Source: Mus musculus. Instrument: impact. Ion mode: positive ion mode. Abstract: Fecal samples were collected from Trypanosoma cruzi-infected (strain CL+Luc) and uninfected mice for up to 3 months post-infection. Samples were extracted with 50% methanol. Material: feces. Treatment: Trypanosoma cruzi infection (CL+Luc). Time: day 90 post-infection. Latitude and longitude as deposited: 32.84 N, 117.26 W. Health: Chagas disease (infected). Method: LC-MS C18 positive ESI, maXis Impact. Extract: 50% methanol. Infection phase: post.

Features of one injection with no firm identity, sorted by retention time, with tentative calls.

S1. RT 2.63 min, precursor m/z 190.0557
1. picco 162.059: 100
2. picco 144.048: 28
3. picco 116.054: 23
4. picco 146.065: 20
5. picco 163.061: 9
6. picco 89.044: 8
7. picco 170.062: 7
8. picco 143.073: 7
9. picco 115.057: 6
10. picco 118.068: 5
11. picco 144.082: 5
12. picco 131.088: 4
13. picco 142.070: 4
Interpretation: Likely metal adduct ion.

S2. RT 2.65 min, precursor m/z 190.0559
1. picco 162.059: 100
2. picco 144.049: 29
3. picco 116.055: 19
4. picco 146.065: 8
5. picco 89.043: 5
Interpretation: Precursor loses C2H2O3 to 116.055. Formula candidates: C7H12NO3S+ 0.60. If right, neutral C7H11NO3S, [M+H]+. Assuming C7H12NO3S+: fragments: 162.059 C6H12NO2S+, 146.065 C6H12NOS+, 144.049 C6H10NOS+, 116.055 C5H10NS+, 89.043 C4H9S+.

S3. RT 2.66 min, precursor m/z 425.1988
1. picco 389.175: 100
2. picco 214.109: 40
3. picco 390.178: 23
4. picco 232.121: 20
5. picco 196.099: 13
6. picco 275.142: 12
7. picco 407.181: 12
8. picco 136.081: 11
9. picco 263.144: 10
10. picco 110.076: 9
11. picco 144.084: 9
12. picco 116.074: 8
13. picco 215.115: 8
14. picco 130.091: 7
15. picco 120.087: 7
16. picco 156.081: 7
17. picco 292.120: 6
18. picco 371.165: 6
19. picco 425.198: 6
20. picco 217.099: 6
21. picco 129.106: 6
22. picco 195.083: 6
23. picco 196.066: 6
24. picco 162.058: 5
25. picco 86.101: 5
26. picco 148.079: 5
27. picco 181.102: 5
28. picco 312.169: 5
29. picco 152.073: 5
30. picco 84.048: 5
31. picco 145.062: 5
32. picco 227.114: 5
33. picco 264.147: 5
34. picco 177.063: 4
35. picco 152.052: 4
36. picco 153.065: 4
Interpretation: Precursor loses C6H10O5 to 263.144.

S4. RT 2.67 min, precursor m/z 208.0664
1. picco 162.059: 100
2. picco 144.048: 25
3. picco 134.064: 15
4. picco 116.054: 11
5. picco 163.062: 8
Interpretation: C7H14NO4S+; most likely C7H13NO4S as [M+H]+. No structure assigned. Class: Carboxylic acids and derivatives.
Peak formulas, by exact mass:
116.054: C5H10NS+
134.064: C5H12NOS+
144.048: C6H10NOS+
162.059: C6H12NO2S+

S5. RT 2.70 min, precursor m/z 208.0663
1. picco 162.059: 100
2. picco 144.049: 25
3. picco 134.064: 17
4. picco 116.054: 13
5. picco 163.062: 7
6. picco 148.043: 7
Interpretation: C7H14NO4S+; most likely C7H13NO4S as [M+H]+. No structure assigned. Class: Carboxylic acids and derivatives.
Peak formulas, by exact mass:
116.054: C5H10NS+
134.064: C5H12NOS+
144.049: C6H10NOS+
148.043: C5H10NO2S+
162.059: C6H12NO2S+

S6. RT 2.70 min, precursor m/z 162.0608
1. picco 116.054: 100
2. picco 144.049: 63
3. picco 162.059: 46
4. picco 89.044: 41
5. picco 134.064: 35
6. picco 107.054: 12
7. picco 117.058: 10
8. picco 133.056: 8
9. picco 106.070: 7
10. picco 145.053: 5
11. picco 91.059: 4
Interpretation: C6H12NO2S+; most likely C6H11NO2S as [M+H]+. No structure assigned.
Peak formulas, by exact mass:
89.044: C4H9S+
91.059: C4H11S+
106.070: C4H12NS+
107.054: C4H11OS+
116.054: C5H10NS+
134.064: C5H12NOS+
144.049: C6H10NOS+
162.059: C6H12NO2S+ (precursor)

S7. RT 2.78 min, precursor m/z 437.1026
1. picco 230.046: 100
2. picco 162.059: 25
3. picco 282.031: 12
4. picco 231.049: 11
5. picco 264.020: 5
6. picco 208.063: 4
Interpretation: Formula candidates: C19H21N2O8S+ 0.12.

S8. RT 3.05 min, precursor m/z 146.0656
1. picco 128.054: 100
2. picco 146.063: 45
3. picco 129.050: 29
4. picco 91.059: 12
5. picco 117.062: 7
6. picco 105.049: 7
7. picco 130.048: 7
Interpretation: C6H12NOS+; most likely C6H11NOS as [M+H]+. No structure assigned.
Peak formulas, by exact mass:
91.059: C4H11S+
128.054: C6H10NS+
146.063: C6H12NOS+ (precursor)

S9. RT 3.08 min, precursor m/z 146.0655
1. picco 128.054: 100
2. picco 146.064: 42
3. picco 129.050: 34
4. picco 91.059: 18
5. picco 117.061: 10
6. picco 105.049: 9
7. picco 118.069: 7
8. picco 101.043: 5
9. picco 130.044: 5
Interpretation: C6H12NOS+; most likely C6H11NOS as [M+H]+. No structure assigned. This scan alone may not settle the call.
Peak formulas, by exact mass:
91.059: C4H11S+
101.043: C5H9S+
118.069: C5H12NS+
128.054: C6H10NS+
146.064: C6H12NOS+ (precursor)

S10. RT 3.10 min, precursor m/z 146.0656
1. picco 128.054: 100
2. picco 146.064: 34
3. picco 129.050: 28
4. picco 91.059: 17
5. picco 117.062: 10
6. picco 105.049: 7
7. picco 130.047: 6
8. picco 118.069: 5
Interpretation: C6H12NOS+; most likely C6H11NOS as [M+H]+. No structure assigned.
Peak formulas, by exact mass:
91.059: C4H11S+
118.069: C5H12NS+
128.054: C6H10NS+
146.064: C6H12NOS+ (precursor)

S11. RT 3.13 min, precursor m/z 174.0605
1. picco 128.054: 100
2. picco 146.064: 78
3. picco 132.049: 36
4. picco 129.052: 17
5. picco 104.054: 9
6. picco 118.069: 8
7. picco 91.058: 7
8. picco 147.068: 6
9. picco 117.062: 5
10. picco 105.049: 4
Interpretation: Best ion formula, uncertain: C7H12NO2S+.
Chance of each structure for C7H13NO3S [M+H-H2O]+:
N-acetyl-dl-methionine, CSCCC(NC(C)=O)C(=O)O, p=21%
other, p=79%
Peak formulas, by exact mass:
91.058: C4H11S+
104.054: C4H10NS+
118.069: C5H12NS+
128.054: C6H10NS+
132.049: C5H10NOS+
146.064: C6H12NOS+

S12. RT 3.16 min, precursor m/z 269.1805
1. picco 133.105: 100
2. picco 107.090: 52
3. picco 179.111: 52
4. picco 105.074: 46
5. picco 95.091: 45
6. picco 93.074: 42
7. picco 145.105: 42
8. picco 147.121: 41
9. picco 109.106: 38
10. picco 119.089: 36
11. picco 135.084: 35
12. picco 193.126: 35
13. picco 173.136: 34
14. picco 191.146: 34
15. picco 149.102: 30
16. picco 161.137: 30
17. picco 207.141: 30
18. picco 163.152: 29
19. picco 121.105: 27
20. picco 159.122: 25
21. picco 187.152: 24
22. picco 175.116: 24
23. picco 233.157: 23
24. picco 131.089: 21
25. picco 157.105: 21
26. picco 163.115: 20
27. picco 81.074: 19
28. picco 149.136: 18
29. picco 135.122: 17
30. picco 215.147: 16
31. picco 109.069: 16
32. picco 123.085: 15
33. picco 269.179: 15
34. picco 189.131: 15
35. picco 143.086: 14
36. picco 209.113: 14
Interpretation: Precursor loses 3 H2O to 215.147.

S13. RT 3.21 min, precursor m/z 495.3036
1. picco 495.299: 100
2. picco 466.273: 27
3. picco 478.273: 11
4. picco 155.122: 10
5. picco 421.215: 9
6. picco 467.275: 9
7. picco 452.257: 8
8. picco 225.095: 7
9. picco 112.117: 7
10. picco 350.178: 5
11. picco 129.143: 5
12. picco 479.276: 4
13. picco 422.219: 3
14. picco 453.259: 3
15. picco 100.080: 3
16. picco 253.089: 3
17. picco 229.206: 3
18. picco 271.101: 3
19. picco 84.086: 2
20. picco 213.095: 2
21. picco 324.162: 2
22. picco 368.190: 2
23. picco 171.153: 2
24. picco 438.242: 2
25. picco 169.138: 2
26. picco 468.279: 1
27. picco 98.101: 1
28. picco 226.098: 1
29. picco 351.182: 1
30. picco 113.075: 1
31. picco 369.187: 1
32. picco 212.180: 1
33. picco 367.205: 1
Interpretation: C28H39N4O4+; most likely C28H38N4O4 as [M+H]+. No structure assigned. Class: Macrolactams.
Chance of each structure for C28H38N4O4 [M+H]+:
O=C1CC2NCCCNCCCCN(CCCN1)C(=O)CCc1ccc(O)c(c1)Oc1ccc2cc1 (in silico), p=17%
other, p=83%
Peak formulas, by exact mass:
253.089: C16H13O3+
324.162: C20H22NO3+
350.178: C22H24NO3+
368.190: C22H26NO4+
369.187: C26H25O2+
421.215: C25H29N2O4+
438.242: C25H32N3O4+
452.257: C26H34N3O4+
466.273: C27H36N3O4+
478.273: C28H36N3O4+
495.299: C28H39N4O4+ (precursor)

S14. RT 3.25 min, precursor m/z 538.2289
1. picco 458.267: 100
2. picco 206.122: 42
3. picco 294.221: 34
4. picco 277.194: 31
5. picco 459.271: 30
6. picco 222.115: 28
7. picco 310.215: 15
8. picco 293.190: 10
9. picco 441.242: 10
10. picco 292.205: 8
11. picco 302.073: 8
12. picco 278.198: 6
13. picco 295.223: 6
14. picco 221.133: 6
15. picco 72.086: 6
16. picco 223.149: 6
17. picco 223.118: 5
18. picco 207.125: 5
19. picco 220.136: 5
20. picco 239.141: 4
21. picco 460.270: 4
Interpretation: Best ion formula, uncertain: C25H36N3O8S+. This scan alone may not settle the call.
Peak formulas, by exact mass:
206.122: C9H20NO2S+
239.141: C12H19N2O3+
441.242: C25H33N2O5+
458.267: C25H36N3O5+

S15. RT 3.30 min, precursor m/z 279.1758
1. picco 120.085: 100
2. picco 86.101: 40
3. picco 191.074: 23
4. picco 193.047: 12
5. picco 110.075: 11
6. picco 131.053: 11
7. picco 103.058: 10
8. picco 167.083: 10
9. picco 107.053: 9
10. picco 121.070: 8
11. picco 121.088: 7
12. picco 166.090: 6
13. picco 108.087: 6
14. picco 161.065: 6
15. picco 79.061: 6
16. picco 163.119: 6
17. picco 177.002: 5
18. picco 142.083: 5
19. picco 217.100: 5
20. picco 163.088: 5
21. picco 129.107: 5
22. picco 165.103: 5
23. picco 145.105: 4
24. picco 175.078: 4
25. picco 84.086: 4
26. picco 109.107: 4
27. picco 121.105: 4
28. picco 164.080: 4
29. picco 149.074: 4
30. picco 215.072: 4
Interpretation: Best ion formula, uncertain: C20H23O+. Possibly formed in the source. Much of the strong signal is not assigned to this ion.
